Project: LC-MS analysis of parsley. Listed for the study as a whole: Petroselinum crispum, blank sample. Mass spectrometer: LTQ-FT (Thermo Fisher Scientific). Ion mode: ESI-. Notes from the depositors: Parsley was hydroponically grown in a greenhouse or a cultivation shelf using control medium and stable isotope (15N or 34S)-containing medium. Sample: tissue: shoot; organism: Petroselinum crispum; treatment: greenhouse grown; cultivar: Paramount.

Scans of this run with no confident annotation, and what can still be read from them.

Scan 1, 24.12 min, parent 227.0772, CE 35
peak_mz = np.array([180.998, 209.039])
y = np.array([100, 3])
Tentative composition C7H15O8-. Another ion of the same compound would help confirm this. Much of the strong signal is not assigned to this ion. The spectrum may be mixed.

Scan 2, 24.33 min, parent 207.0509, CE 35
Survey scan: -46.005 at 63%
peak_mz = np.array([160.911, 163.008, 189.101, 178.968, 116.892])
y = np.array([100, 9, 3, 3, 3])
The ion is C7H11O7-. This scan alone may not settle the call. Much of the strong signal is not assigned to this ion.

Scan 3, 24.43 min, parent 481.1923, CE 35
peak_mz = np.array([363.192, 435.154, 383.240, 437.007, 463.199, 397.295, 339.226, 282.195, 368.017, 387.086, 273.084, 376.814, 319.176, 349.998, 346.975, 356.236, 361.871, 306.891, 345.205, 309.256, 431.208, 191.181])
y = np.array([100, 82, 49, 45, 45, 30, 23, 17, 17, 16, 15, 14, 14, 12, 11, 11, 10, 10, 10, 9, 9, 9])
Tentative composition C20H33O13-. This scan alone may not settle the call. Much of the strong signal is not assigned to this ion. The spectrum may be mixed.

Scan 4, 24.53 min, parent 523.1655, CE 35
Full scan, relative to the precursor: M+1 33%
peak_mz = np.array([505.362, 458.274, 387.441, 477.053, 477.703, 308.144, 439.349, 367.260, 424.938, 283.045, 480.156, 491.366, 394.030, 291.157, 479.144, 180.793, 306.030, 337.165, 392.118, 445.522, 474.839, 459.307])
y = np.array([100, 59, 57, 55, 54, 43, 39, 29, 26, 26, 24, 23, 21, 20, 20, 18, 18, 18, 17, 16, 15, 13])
Tentative composition C19H30F3O13-. Another ion of the same compound would help confirm this. Much of the strong signal is not assigned to this ion.

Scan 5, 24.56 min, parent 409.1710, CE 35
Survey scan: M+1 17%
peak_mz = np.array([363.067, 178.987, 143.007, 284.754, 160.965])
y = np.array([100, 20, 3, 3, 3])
Tentative composition C17H29O11-. This scan alone may not settle the call. Much of the strong signal is not assigned to this ion.

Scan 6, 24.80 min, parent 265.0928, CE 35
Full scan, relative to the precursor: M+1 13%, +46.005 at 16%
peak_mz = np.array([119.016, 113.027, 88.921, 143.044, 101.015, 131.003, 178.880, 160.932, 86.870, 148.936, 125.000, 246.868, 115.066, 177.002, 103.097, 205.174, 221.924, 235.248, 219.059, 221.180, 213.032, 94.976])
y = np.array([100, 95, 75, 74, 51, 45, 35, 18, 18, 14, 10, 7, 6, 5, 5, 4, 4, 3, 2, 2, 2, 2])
Tentative composition C10H17O8-. Another ion of the same compound would help confirm this. Much of the strong signal is not assigned to this ion.

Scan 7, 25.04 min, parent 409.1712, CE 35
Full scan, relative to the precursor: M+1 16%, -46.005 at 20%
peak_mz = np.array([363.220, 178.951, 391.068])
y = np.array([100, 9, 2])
The ion is C17H29O11-. This scan alone may not settle the call. Much of the strong signal is not assigned to this ion.

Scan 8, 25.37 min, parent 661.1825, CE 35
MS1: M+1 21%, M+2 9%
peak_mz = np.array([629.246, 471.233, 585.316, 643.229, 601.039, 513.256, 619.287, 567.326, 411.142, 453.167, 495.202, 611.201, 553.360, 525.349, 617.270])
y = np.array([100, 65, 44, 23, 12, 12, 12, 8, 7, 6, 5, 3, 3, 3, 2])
Tentative composition C22H36F3O19-. Another ion of the same compound would help confirm this. Much of the strong signal is not assigned to this ion.

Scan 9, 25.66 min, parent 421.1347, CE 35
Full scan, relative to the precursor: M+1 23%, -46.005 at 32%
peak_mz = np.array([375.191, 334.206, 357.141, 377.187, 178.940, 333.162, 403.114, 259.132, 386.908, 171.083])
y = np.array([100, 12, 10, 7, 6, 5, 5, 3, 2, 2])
Tentative composition C17H25O12-. This scan alone may not settle the call. Much of the strong signal is not assigned to this ion.

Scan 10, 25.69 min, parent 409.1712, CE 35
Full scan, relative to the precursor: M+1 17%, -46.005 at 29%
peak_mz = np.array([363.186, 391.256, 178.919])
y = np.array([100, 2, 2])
Tentative composition C17H29O11-. This scan alone may not settle the call. Much of the strong signal is not assigned to this ion.

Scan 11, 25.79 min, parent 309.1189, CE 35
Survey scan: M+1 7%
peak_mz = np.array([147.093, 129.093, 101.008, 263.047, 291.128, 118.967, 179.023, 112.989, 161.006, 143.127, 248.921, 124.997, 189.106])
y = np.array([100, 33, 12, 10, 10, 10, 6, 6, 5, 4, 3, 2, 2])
Unknown.

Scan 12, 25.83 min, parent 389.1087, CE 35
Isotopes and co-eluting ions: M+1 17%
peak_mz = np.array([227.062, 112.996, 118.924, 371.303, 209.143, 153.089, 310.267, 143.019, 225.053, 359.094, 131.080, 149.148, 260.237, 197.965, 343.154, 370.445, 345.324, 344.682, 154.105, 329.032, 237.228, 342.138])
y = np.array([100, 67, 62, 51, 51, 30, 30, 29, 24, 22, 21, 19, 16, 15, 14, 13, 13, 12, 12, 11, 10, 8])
Tentative composition C16H21O11-. Much of the strong signal is not assigned to this ion.

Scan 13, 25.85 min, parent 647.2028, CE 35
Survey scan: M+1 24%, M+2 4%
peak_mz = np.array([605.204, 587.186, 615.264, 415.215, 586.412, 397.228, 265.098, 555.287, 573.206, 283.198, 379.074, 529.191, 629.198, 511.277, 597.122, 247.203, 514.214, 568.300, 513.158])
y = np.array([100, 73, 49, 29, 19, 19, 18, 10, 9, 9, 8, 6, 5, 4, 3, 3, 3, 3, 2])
Tentative composition C24H39O20-. This scan alone may not settle the call. Much of the strong signal is not assigned to this ion.

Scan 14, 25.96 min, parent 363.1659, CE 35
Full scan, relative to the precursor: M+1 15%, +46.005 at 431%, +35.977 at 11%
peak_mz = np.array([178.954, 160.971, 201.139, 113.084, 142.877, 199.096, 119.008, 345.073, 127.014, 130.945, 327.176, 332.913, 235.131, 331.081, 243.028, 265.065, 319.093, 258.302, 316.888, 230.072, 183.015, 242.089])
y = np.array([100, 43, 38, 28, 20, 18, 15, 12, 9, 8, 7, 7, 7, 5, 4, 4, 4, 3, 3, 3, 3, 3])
Tentative composition C16H27O9-. Another ion of the same compound would help confirm this. Much of the strong signal is not assigned to this ion.

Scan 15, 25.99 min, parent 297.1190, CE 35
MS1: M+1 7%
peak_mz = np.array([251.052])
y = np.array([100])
Tentative composition C11H21O9-. This scan alone may not settle the call. Much of the strong signal is not assigned to this ion.

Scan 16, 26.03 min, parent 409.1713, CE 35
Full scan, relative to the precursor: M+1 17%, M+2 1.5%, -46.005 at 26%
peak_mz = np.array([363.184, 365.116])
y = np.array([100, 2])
The ion is C17H29O11-. This scan alone may not settle the call. Much of the strong signal is not assigned to this ion.

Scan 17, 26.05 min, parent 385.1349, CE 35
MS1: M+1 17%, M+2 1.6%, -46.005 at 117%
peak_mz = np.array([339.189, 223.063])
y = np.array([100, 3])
Tentative composition C14H25O12-. This scan alone may not settle the call. Much of the strong signal is not assigned to this ion.

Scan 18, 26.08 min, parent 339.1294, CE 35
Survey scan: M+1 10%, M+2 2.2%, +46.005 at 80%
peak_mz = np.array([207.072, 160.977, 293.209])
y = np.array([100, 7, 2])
Tentative composition C13H23O10-. Another ion of the same compound would help confirm this.

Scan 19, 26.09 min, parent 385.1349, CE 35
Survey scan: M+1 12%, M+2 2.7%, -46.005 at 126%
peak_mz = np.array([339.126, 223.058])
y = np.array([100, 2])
Tentative composition C14H25O12-. This scan alone may not settle the call.

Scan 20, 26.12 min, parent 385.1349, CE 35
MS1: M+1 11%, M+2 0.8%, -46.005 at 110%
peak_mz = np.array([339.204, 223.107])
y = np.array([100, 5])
Tentative composition C14H25O12-. This scan alone may not settle the call. Much of the strong signal is not assigned to this ion.

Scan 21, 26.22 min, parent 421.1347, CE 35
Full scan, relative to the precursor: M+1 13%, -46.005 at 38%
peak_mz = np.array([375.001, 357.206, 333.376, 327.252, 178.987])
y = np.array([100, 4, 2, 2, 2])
The ion is C17H25O12-. This scan alone may not settle the call. Much of the strong signal is not assigned to this ion.

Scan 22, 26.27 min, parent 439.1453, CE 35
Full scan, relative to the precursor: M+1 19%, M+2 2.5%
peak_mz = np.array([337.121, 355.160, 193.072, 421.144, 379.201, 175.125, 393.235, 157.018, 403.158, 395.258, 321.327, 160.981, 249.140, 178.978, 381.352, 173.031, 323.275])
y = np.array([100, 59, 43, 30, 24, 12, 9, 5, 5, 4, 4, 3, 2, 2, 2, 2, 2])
Tentative composition C17H27O13-. This scan alone may not settle the call. Much of the strong signal is not assigned to this ion.
